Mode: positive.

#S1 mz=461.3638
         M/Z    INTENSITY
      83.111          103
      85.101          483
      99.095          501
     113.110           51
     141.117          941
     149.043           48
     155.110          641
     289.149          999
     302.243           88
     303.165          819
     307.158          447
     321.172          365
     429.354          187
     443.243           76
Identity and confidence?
The ion is C29H49O4+. This scan alone may not settle the call. Some main peaks are unassigned, so the spectrum may be mixed. It comes off at 961 s.

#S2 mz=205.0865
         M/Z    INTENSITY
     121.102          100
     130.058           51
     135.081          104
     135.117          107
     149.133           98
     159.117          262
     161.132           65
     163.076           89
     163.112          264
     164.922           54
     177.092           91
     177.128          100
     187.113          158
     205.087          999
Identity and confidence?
Tentative composition C12H13O3+. This scan alone may not settle the call. It comes off at 963 s.

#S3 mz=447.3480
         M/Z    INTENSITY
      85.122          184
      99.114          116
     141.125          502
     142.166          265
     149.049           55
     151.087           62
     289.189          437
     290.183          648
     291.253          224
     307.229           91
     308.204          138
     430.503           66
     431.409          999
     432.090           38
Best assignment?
Tentative composition C28H47O4+. Some main peaks are unassigned, so the spectrum may be mixed. It comes off at 966 s.

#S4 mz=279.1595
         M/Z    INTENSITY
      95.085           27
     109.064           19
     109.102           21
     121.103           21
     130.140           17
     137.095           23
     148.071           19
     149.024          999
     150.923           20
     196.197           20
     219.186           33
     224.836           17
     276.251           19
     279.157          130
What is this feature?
C16H23O4+; most likely C16H22O4 as [M+H]+. No structure assigned. This scan alone may not settle the call. It comes off at 970 s.
Ranked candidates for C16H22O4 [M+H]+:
0.29 Dibutyl phthalate, CCCCOC(=O)c1ccccc1C(=O)OCCCC
0.06 Diisobutyl phthalate, CC(C)COC(=O)c1ccccc1C(=O)OCC(C)C
0.05 Octyl hydrogen phthalate, CCCCCCCCOC(=O)c1ccccc1C(=O)O
0.60 none of these
Fragment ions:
149.024: C8H5O3+ loss of C8H18O
279.157: precursor

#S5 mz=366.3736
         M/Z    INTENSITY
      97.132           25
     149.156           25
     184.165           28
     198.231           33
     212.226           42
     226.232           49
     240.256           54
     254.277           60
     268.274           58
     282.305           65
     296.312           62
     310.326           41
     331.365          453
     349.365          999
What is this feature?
The ion is C24H48NO+. This scan alone may not settle the call. Some main peaks are unassigned, so the spectrum may be mixed. It comes off at 972 s.

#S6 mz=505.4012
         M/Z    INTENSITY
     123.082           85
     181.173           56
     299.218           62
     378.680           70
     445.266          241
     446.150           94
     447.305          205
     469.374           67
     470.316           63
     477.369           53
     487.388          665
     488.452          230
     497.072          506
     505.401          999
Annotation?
Tentative composition C30H53N2O4+. This scan alone may not settle the call. It comes off at 976 s.

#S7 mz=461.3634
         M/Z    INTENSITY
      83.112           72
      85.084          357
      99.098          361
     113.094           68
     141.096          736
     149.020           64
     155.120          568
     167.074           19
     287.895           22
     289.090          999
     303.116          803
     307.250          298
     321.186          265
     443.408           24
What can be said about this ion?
The ion is C29H49O4+. This scan alone may not settle the call. Some main peaks are unassigned, so the spectrum may be mixed. It comes off at 978 s.

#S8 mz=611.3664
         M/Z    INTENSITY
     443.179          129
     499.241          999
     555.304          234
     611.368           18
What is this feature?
Tentative composition C40H52O3P+. Likely class: Benzene and substituted derivatives. It comes off at 981 s.
Ranked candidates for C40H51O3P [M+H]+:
0.10 CC(C)(C)c1ccc(OP(Oc2ccc(-c3ccccc3)cc2)Oc2ccc(C(C)(C)C)cc2C(C)(C)C)c(C(C)(C)C)c1 (in silico)
0.90 none of these
Fragment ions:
443.179: C28H28O3P+ loss of C12H24
499.241: C32H36O3P+ loss of C8H16
555.304: C36H44O3P+ loss of C4H8
611.368: precursor

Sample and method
Mass spectrometer: LTQ Velos ETD
Run type: pooled QC
Method: lipidomics LC-MS/MS positive mode
Title: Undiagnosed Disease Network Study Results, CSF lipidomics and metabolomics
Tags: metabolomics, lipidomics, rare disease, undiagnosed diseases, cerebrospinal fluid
